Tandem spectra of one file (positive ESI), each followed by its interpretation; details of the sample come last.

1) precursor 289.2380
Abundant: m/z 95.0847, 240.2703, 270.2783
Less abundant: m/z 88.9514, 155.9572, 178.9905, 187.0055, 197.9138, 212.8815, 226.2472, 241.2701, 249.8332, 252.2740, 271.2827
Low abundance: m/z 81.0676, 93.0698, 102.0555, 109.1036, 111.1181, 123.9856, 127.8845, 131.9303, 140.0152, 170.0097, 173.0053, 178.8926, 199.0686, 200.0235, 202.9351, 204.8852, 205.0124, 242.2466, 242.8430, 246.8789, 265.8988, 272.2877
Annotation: Best ion formula, uncertain: C16H33O4+. This scan alone may not settle the call. Some main peaks are unassigned, so the spectrum may be mixed. Eluted at 5.3 min.

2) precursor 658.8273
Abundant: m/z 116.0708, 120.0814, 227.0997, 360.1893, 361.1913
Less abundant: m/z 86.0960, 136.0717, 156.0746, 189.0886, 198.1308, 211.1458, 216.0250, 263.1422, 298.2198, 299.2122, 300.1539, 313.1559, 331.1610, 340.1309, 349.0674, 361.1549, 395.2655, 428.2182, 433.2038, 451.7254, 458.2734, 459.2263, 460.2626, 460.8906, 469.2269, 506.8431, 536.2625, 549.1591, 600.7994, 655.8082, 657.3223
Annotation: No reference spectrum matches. No confident formula. By mass alone: 116.0708 C5H10NO2+, 86.0960 C5H12N+. Possible markers: 86.0960 (leucine or isoleucine immonium). Eluted at 3.0 min.

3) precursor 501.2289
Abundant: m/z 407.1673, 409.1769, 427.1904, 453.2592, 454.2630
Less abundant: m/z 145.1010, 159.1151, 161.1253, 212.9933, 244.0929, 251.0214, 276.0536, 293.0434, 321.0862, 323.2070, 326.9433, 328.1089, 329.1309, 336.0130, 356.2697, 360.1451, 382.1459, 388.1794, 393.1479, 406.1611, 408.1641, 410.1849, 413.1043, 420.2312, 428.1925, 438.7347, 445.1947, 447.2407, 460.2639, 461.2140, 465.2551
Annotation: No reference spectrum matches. No confident formula. By mass alone: 145.1010 C11H13+. Eluted at 5.0 min.

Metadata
Sample origin: Bacteroides salyersiae
MS platform: maXis
Study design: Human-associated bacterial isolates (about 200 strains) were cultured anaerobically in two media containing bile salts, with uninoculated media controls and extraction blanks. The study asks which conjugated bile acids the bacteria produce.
Sample metadata: time: 72 h anaerobic incubation; medium: fecal culture medium with bile salts; extract: methanol; strain: Bacteroides salyersiae CL02T12C01; material: bacterial culture; method: polar C18 reverse phase, positive ESI, maXis Q-ToF
Title: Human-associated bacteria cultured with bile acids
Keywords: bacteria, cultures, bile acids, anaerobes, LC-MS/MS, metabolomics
